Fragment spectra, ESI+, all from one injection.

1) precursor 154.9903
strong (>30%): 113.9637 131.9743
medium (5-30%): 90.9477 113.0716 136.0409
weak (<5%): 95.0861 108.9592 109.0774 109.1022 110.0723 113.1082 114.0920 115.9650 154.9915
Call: Likely inorganic or metal-containing ion. Estimated probability 0.80. tR 311 s.

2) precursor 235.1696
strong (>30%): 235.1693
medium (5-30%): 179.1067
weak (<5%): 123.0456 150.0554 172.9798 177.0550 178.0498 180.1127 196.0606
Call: The ion is C15H23O2+. A better scan would help confirm this. Estimated probability 0.95. tR 312 s.
Peaks: 235.1693 C15H23O2+ precursor | 179.1067 C11H15O2+

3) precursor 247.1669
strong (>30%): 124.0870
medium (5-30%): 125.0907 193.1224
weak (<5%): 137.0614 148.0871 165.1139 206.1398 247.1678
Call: Tentative composition C12H19N6+. Estimated probability 0.74. tR 312 s.
Peaks: 247.1678 C12H19N6+ precursor | 148.0871 C8H10N3+ | 124.0870 C6H10N3+

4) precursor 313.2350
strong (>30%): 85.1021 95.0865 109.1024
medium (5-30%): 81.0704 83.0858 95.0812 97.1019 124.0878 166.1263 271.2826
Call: By mass alone: 97.1019 C7H13+, 95.0865 C7H11+, 85.1021 C6H13+, 83.0858 C6H11+, 81.0704 C6H9+. tR 313 s.

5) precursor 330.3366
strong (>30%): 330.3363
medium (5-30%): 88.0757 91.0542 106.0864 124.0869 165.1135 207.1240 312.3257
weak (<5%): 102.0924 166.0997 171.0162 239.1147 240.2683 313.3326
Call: The ion is C20H44NO2+. tR 313 s.

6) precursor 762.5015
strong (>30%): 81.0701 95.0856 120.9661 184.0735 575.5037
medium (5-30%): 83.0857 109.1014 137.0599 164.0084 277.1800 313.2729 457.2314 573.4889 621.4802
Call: Tentative composition C41H74NNaO8P+. A better scan would help confirm this. Estimated probability 0.61. tR 320 s.
Peaks: 457.2314 C21H39NaO7P+ | 313.2729 C19H37O3+ | 277.1800 C17H25O3+ | 164.0084 C2H8NNaO4P+ | 137.0599 C8H9O2+ | 109.1014 C8H13+ | 95.0856 C7H11+ | 83.0857 C6H11+ | 81.0701 C6H9+

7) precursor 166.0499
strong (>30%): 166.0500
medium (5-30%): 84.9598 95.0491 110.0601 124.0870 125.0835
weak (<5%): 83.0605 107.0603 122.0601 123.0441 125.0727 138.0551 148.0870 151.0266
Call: Ion C8H8NO3+, likely [M+H]+ of C8H7NO3; structure open. tR 321 s.

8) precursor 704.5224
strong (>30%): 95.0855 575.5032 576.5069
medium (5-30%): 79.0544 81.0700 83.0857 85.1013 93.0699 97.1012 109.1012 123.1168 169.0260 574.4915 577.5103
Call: [M+NH4]+ of C38H71O8P; a weak lead is CCCCCC=CCC=CCCCCCCCC(=O)OC(COC(=O)CCCCCCCCCCCCCCC)COP(=O)(O)OC or something close to it. Estimated probability 0.54. tR 322 s.
Peaks: 575.5032 C37H67O4+ | 169.0260 C4H10O5P+ | 123.1168 C9H15+ | 109.1012 C8H13+ | 97.1012 C7H13+ | 95.0855 C7H11+ | 93.0699 C7H9+ | 85.1013 C6H13+ | 83.0857 C6H11+ | 81.0700 C6H9+ | 79.0544 C6H7+
Candidates for C38H71O8P [M+NH4]+, with the chance of each: CCCCCC=CCC=CCCCCCCCC(=O)OC(COC(=O)CCCCCCCCCCCCCCC)COP(=O)(O)OC 54% | CCCCCC=CCC=CCCCCCCCC(=O)OCC(COP(=O)(O)OC)OC(=O)CCCCCCCCCCCCCCC (in silico) 4% | CCCCCC=CCCCCCCCC(=O)OCC(COP(=O)(O)OC)OC(=O)CCCCCCCC=CCCCCCCCCC 3% | other 39%

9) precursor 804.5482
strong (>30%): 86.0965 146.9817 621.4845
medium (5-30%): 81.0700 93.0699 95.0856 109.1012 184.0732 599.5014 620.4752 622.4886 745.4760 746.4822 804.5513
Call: A weak lead: PC 36:4, C44H80NO8P, [M+Na]+. Estimated probability 0.59. tR 325 s.
Peaks: 804.5513 C44H80NNaO8P+ precursor | 745.4760 C41H71NaO8P+ | 620.4752 C35H68NNaO4P+ | 146.9817 C2H5NaO4P+ | 109.1012 C8H13+ | 95.0856 C7H11+ | 93.0699 C7H9+ | 86.0965 C5H12N+ | 81.0700 C6H9+

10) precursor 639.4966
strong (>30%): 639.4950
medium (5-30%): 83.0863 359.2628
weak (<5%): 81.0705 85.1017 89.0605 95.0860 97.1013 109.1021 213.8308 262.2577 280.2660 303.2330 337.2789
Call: Tentative composition C39H68NaO5+. tR 328 s.
Peaks: 639.4950 C39H68NaO5+ precursor | 303.2330 C20H31O2+ | 109.1021 C8H13+ | 97.1013 C7H13+ | 95.0860 C7H11+ | 85.1017 C6H13+ | 83.0863 C6H11+ | 81.0705 C6H9+

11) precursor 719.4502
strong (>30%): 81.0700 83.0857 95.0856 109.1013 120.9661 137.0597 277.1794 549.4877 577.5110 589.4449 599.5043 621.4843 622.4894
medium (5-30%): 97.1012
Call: By mass alone: 109.1013 C8H13+, 97.1012 C7H13+, 95.0856 C7H11+, 83.0857 C6H11+, 81.0700 C6H9+. tR 329 s.

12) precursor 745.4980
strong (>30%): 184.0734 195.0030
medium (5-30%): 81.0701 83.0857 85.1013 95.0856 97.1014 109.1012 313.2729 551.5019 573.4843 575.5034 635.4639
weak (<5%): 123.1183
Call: By mass alone: 109.1012 C8H13+, 97.1014 C7H13+, 95.0856 C7H11+, 85.1013 C6H13+, 83.0857 C6H11+, 81.0701 C6H9+. tR 330 s.

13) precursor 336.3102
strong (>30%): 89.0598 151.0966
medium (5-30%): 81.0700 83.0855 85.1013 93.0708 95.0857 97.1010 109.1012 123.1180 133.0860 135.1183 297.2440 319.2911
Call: Likely Triethylene Glycol Monododecyl Ether, CCCCCCCCCCCCOCCOCCOCCO or a close isomer (C18H38O4, [M+NH4]+). Estimated probability 0.77. tR 331 s.
Peaks: 151.0966 C6H15O4+ | 109.1012 C8H13+ | 97.1010 C7H13+ | 95.0857 C7H11+ | 93.0708 C7H9+ | 85.1013 C6H13+ | 83.0855 C6H11+ | 81.0700 C6H9+
Candidates for C18H38O4 [M+NH4]+, with the chance of each: Triethylene Glycol Monododecyl Ether, CCCCCCCCCCCCOCCOCCOCCO 77% | 2-[2-[2-(3-methylundecoxy)ethoxy]ethoxy]ethanol, CCCCCCCCC(C)CCOCCOCCOCCO 3% | other 20%

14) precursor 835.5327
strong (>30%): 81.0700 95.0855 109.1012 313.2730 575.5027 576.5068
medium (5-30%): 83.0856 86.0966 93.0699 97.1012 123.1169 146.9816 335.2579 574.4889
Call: By mass alone: 123.1169 C9H15+, 109.1012 C8H13+, 97.1012 C7H13+, 95.0855 C7H11+, 93.0699 C7H9+, 86.0966 C5H12N+, 83.0856 C6H11+, 81.0700 C6H9+. tR 332 s.

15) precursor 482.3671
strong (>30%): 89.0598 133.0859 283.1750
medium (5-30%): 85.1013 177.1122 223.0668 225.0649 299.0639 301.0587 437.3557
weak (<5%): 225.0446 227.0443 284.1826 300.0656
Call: Ion C24H52NO8+, likely [M+NH4]+ of C24H48O8; structure open. Likely class: Carboxylic acids and derivatives. Estimated probability 0.82. tR 333 s.
Peaks: 283.1750 C12H27O7+ | 177.1122 C8H17O4+ | 133.0859 C6H13O3+ | 89.0598 C4H9O2+ | 85.1013 C6H13+

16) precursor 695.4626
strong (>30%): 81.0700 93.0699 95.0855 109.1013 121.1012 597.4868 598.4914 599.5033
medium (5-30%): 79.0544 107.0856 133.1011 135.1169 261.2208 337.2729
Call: Likely the lipid PA 34:2 (C37H69O8P, [M+Na]+). A better scan would help confirm this. Estimated probability 0.79. tR 335 s.
Peaks: 599.5033 C37H68NaO4+ | 598.4914 C37H67NaO4+• | 597.4868 C37H66NaO4+ | 261.2208 C18H29O+ | 135.1169 C10H15+ | 133.1011 C10H13+ | 121.1012 C9H13+ | 109.1013 C8H13+ | 107.0856 C8H11+ | 95.0855 C7H11+ | 93.0699 C7H9+ | 81.0700 C6H9+ | 79.0544 C6H7+

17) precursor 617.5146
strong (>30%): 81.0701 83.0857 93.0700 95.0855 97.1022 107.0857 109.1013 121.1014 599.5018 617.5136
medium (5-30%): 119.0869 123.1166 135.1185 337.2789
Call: Tentative composition C39H69O5+. Estimated probability 0.70. tR 335 s.
Peaks: 617.5136 C39H69O5+ precursor | 599.5018 C39H67O4+ | 123.1166 C9H15+ | 121.1014 C9H13+ | 109.1013 C8H13+ | 107.0857 C8H11+ | 95.0855 C7H11+ | 93.0700 C7H9+ | 83.0857 C6H11+ | 81.0701 C6H9+

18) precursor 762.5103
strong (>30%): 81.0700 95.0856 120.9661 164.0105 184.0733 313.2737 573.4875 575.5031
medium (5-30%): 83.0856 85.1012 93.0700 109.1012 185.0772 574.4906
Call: Tentative composition C41H74NNaO8P+. A better scan would help confirm this. Estimated probability 0.89. tR 336 s.
Peaks: 313.2737 C19H37O3+ | 109.1012 C8H13+ | 95.0856 C7H11+ | 93.0700 C7H9+ | 85.1012 C6H13+ | 83.0856 C6H11+ | 81.0700 C6H9+

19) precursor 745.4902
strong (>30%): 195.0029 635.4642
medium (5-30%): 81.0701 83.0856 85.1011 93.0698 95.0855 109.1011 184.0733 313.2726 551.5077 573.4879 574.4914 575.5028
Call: By mass alone: 109.1011 C8H13+, 95.0855 C7H11+, 93.0698 C7H9+, 85.1011 C6H13+, 83.0856 C6H11+, 81.0701 C6H9+. tR 337 s.

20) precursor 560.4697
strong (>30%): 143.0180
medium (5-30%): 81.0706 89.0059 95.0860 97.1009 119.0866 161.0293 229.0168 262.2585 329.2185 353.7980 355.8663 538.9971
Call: Tentative composition C32H66NO4S+. tR 338 s.

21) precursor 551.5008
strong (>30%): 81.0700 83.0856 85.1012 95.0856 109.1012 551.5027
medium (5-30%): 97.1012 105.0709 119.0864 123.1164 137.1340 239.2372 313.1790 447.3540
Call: Tentative composition C35H67O4+. tR 338 s.
Peaks: 551.5027 C35H67O4+ precursor | 239.2372 C16H31O+ | 123.1164 C9H15+ | 119.0864 C9H11+ | 109.1012 C8H13+ | 105.0709 C8H9+ | 97.1012 C7H13+ | 95.0856 C7H11+ | 85.1012 C6H13+ | 83.0856 C6H11+ | 81.0700 C6H9+

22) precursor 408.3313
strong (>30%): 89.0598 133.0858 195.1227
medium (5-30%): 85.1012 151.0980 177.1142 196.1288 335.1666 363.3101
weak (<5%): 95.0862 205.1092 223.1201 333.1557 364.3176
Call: [M+NH4]+ of C21H42O6; a weak lead is 2-[2-[2-(2-dodecoxyethoxy)ethoxy]ethoxy]ethyl formate, CCCCCCCCCCCCOCCOCCOCCOCCOC=O or something close to it. Estimated probability 0.55. tR 340 s.
Peaks: 363.3101 C20H43O5+ | 195.1227 C8H19O5+ | 85.1012 C6H13+
Candidates for C21H42O6 [M+NH4]+, with the chance of each: 2-[2-[2-(2-dodecoxyethoxy)ethoxy]ethoxy]ethyl formate, CCCCCCCCCCCCOCCOCCOCCOCCOC=O 55% | other 45%

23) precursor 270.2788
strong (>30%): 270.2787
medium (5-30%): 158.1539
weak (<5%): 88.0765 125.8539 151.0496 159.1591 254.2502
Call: Tentatively N-octylnonanamide, CCCCCCCCNC(=O)CCCCCCCC (C17H35NO, [M+H]+). Estimated probability 0.65. tR 341 s.
Peaks: 270.2787 C17H36NO+ precursor | 158.1539 C9H20NO+ | 88.0765 C4H10NO+
Candidates for C17H35NO [M+H]+, with the chance of each: N-octylnonanamide, CCCCCCCCNC(=O)CCCCCCCC 65% | 7-methyl-N-octyloctanamide, CCCCCCCCNC(=O)CCCCCC(C)C 4% | other 31%

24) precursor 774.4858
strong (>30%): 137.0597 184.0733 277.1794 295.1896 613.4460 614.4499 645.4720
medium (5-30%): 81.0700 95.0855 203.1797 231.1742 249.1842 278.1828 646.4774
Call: By mass alone: 95.0855 C7H11+, 81.0700 C6H9+. tR 342 s.

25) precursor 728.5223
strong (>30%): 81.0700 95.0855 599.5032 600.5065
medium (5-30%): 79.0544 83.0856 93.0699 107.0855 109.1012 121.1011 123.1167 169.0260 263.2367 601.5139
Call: Likely CCCCCC=CCC=CCCCCCCCC(=O)OCC(COP(=O)(O)OC)OC(=O)CCCCCCCC=CCC=CCCCCC or a close isomer (C40H71O8P, [M+NH4]+). Estimated probability 0.72. tR 343 s.
Peaks: 599.5032 C39H67O4+ | 263.2367 C18H31O+ | 169.0260 C4H10O5P+ | 123.1167 C9H15+ | 121.1011 C9H13+ | 109.1012 C8H13+ | 107.0855 C8H11+ | 95.0855 C7H11+ | 93.0699 C7H9+ | 83.0856 C6H11+ | 81.0700 C6H9+ | 79.0544 C6H7+
Candidates for C40H71O8P [M+NH4]+, with the chance of each: CCCCCC=CCC=CCCCCCCCC(=O)OCC(COP(=O)(O)OC)OC(=O)CCCCCCCC=CCC=CCCCCC 72% | CCC=CCC=CCC=CCCCCCCCCCC(=O)OC(COC(=O)CCCCCCCC=CCCCCCC)COP(=O)(O)OC 3% | other 25%

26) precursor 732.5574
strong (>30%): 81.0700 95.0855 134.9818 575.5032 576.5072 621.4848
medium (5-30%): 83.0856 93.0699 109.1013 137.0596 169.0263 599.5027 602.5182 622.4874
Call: Tentative composition C40H79NO8P+. Estimated probability 0.76. tR 343 s.
Peaks: 621.4848 C34H70O7P+ | 599.5027 C39H67O4+ | 575.5032 C37H67O4+ | 169.0263 C4H10O5P+ | 137.0596 C8H9O2+ | 109.1013 C8H13+ | 95.0855 C7H11+ | 93.0699 C7H9+ | 83.0856 C6H11+ | 81.0700 C6H9+

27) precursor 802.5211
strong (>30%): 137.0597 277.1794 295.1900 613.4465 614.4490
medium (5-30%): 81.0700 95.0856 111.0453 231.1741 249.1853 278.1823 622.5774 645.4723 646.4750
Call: By mass alone: 95.0856 C7H11+, 81.0700 C6H9+. tR 344 s.

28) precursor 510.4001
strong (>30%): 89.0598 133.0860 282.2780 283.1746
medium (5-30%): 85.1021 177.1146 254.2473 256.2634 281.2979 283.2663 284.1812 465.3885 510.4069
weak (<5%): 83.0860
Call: Tentative composition C26H56NO8+. Estimated probability 0.51. tR 344 s.
Peaks: 283.1746 C12H27O7+ | 256.2634 C16H34NO+ | 254.2473 C16H32NO+ | 177.1146 C11H15NO+• | 133.0860 C6H13O3+ | 89.0598 C4H9O2+ | 85.1021 C6H13+ | 83.0860 C6H11+

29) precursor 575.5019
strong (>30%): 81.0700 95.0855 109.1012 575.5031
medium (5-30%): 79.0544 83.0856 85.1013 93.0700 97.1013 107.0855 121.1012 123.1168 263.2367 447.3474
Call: Candidate ion formulas, none certain: C37H67O4+ 0.55. Under C37H67O4+: peaks explained: 447.3474 C28H47O4+, 263.2367 C18H31O+, 123.1168 C9H15+, 121.1012 C9H13+, 109.1012 C8H13+, 107.0855 C8H11+, 97.1013 C7H13+, 95.0855 C7H11+, 93.0700 C7H9+, 85.1013 C6H13+, 83.0856 C6H11+, 81.0700 C6H9+, 79.0544 C6H7+. tR 345 s.

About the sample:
Species: Zea mays with Bacillus subtilis
Mass spectrometer: Q-Exactive
Preparation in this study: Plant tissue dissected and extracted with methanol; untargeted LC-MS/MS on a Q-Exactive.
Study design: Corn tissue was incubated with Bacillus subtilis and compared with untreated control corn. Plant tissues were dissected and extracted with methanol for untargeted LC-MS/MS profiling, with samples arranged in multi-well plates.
Material: corn plant tissue
Treatment: Bacillus subtilis inoculation
Extract: methanol
Data set: Corn-Bacillus Interaction V
Keywords: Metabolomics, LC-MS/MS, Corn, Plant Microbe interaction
